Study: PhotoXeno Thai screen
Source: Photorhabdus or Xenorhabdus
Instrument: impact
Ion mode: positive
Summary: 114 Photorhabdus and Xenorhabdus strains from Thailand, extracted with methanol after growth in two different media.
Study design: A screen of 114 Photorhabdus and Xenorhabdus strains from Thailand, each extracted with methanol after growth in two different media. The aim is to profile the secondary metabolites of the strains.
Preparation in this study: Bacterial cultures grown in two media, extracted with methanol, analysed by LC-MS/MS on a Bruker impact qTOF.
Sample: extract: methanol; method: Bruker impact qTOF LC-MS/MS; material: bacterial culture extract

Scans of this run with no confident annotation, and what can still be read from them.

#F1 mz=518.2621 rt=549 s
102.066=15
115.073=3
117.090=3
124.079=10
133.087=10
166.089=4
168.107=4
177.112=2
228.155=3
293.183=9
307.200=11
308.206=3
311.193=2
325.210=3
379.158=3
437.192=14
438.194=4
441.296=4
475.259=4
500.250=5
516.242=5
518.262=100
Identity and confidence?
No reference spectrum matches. No formula scored well. Losses from the precursor: H2O to 500.250, HNCO to 475.259.

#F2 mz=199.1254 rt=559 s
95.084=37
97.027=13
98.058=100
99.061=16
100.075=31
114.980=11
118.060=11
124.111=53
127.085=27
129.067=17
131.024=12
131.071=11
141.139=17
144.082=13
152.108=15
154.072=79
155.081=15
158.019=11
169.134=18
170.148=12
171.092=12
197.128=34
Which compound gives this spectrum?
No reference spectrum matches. No formula scored well. Low-mass fragments fit 141.139 C8H17N2+.

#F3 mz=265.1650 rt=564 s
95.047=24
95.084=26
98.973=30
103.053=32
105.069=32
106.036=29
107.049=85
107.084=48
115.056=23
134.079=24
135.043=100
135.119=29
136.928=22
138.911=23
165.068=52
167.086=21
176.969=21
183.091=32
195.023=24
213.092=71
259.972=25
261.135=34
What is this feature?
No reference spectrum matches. No formula scored well.

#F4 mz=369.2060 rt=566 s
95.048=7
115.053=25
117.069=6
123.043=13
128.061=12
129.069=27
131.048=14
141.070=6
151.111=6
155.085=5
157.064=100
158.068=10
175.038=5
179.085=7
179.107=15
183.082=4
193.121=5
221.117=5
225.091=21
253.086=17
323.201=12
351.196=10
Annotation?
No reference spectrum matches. Candidate ion formulas, none certain: C23H29O4+ 0.69; C20H33O4S+ 0.27. If C23H29O4+: main product ions: 351.196 C23H27O3+, 323.201 C22H27O2+, 253.086 C16H13O3+, 225.091 C15H13O2+, 221.117 C13H17O3+, 193.121 C12H17O2+, 179.107 C11H15O2+, 179.085 C14H11+, 175.038 C10H7O3+, 157.064 C11H9O+, 155.085 C12H11+, 151.111 C10H15O+, 141.070 C11H9+, 131.048 C9H7O+, 129.069 C10H9+, 123.043 C7H7O2+, 117.069 C9H9+, 115.053 C9H7+, 95.048 C6H7O+. Losses from the precursor: CH2O2 to 323.201.

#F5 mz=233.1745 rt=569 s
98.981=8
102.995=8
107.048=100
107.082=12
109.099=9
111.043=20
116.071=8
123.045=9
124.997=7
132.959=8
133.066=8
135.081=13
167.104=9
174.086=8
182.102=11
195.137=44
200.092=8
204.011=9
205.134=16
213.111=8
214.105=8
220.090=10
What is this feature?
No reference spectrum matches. Candidate ion formulas, none certain: C12H25O4+ 0.36.

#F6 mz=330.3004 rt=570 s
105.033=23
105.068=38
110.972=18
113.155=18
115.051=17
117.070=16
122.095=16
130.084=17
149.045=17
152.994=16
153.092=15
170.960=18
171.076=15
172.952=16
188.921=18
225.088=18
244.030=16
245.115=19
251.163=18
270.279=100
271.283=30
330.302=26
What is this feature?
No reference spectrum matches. Candidate ion formulas, none certain: C19H40NO3+ 0.36. Losses from the precursor: C2H4O2 to 270.279.

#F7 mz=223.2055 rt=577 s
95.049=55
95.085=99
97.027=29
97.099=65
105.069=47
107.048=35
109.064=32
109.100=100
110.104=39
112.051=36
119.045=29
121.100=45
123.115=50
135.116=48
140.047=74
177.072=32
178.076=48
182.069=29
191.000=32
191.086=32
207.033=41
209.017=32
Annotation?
Best ion formula, uncertain: C15H27O+. Much of the strong signal is not assigned to this ion.

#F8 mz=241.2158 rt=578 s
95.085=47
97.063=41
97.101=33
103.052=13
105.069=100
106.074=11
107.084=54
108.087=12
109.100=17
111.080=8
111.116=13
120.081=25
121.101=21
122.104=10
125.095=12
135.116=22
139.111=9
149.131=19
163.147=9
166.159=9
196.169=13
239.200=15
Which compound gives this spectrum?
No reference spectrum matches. Candidate ion formulas, none certain: C15H29O2+ 0.54. If C15H29O2+: peaks explained: 163.147 C12H19+, 139.111 C9H15O+, 125.095 C8H13O+, 121.101 C9H13+, 111.116 C8H15+, 111.080 C7H11O+, 109.100 C8H13+, 107.084 C8H11+, 105.069 C8H9+, 97.101 C7H13+, 97.063 C6H9O+, 95.085 C7H11+.
